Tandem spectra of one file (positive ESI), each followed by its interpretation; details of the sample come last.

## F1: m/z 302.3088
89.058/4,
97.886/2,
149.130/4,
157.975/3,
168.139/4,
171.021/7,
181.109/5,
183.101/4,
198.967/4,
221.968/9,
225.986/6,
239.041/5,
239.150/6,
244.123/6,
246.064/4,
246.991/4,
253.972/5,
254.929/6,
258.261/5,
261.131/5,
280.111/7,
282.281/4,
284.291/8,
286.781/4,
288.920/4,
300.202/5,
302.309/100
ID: Best ion formula, uncertain: C18H40NO2+. A better scan would help confirm this. It comes off at 398 s.

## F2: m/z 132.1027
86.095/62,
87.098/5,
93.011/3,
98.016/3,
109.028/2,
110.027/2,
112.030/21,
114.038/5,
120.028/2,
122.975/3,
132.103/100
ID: [M+H]+ of C6H13NO2; a weak lead is Leucine, CC(C)CC(N)C(=O)O or something close to it. Likely class: Carboxylic acids and derivatives. A better scan would help confirm this. It comes off at 404 s.
Structure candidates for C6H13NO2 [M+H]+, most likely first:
  59% Leucine, CC(C)CC(N)C(=O)O
  5% Isoleucine, CCC(C)C(N)C(=O)O
  36% none of these
Fragment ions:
  86.095 C5H12N+
  132.103 C6H14NO2+ precursor

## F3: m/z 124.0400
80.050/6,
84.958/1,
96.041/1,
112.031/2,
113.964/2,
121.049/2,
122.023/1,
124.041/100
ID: C6H6NO2+; most likely C6H5NO2 as [M+H]+. No structure assigned. It comes off at 415 s.

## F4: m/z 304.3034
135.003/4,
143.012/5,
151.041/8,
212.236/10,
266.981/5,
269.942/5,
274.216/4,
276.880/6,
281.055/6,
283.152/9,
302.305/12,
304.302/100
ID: Best ion formula, uncertain: C21H38N+. A better scan would help confirm this. It comes off at 440 s.

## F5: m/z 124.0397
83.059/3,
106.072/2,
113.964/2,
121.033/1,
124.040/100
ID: Best ion formula, uncertain: C6H6NO2+. A better scan would help confirm this. It comes off at 447 s.

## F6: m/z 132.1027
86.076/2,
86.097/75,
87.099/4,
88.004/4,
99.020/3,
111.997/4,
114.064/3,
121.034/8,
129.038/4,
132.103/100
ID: C6H14NO2+; most likely C6H13NO2 as [M+H]+. No structure assigned. Likely class: Carboxylic acids and derivatives. A better scan would help confirm this. It comes off at 450 s.
Structure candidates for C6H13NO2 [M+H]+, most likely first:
  9% 2-(propylamino)propanoic acid, CCCNC(C)C(=O)O
  8% Leucine, CC(C)CC(N)C(=O)O
  83% none of these
Fragment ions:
  86.097 C5H12N+
  132.103 C6H14NO2+ precursor

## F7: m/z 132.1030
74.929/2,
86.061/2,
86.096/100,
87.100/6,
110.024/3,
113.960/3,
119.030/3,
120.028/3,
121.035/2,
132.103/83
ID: C6H14NO2+; most likely C6H13NO2 as [M+H]+. No structure assigned. A better scan would help confirm this. It comes off at 479 s.
Structure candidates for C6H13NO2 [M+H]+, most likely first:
  31% Leucine, CC(C)CC(N)C(=O)O
  69% none of these
Fragment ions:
  86.096 C5H12N+
  132.103 C6H14NO2+ precursor

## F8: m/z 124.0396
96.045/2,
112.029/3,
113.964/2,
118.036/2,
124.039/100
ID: Best ion formula, uncertain: C6H6NO2+. It comes off at 480 s.

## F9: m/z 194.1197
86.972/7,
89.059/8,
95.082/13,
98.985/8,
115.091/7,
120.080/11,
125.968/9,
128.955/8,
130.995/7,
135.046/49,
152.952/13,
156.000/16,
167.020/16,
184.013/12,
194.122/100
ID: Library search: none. Formula: undetermined. Precursor loses C3H9N to 135.046. By mass alone: 89.059 C4H9O2+. Possible markers: 89.059 (polyethylene glycol unit). It comes off at 492 s.

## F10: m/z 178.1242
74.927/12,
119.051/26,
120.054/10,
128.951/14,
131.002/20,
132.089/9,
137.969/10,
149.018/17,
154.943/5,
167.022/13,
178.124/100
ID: Ion formula C11H16NO+; adduct and structure open. A better scan would help confirm this. Some main peaks are unassigned, so the spectrum may be mixed. It comes off at 493 s.

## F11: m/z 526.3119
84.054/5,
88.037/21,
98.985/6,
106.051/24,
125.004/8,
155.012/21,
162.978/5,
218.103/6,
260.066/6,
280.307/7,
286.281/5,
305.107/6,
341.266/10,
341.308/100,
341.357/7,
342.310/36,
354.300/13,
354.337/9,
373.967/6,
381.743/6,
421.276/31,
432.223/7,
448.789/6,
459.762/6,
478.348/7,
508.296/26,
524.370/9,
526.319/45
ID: Probably LPS 18:0, C24H48NO9P, as [M+H]+. It comes off at 502 s.
Fragment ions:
  98.985 H4O4P+
  106.051 C3H8NO3+
  162.978 C4H4O5P+
  218.103 C9H16NO5+
  260.066 C10H15NO5P+
  341.266 C20H37O4+
  341.308 C21H41O3+
  354.300 C21H40NO3+
  354.337 C22H44NO2+
  526.319 C24H49NO9P+ precursor

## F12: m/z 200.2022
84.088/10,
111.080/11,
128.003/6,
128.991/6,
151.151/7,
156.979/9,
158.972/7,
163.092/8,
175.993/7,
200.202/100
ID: Best ion formula, uncertain: C12H26NO+. A better scan would help confirm this. It comes off at 512 s.

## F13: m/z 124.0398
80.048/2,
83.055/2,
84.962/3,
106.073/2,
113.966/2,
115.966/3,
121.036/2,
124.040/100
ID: Ion formula C6H6NO2+; adduct and structure open. A better scan would help confirm this. It comes off at 513 s.

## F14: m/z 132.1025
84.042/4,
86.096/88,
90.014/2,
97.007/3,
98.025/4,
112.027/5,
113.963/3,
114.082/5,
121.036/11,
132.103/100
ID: C6H14NO2+; most likely C6H13NO2 as [M+H]+. No structure assigned. Likely class: Carboxylic acids and derivatives. A better scan would help confirm this. It comes off at 514 s.
Structure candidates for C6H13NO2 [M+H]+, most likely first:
  11% Isoleucine, CCC(C)C(N)C(=O)O
  5% Leucine, CC(C)CC(N)C(=O)O
  3% 3-aminopentan-3-yl formate, CCC(N)(CC)OC=O
  81% none of these
Fragment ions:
  86.096 C5H12N+
  132.103 C6H14NO2+ precursor

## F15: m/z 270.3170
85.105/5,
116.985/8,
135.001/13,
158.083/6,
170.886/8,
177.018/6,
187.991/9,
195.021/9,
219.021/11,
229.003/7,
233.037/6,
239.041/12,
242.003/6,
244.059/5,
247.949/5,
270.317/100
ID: Best ion formula, uncertain: C18H40N+. A better scan would help confirm this. It comes off at 515 s.

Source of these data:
Acquired on: maXis
Method: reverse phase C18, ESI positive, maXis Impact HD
Run type: blank
Title: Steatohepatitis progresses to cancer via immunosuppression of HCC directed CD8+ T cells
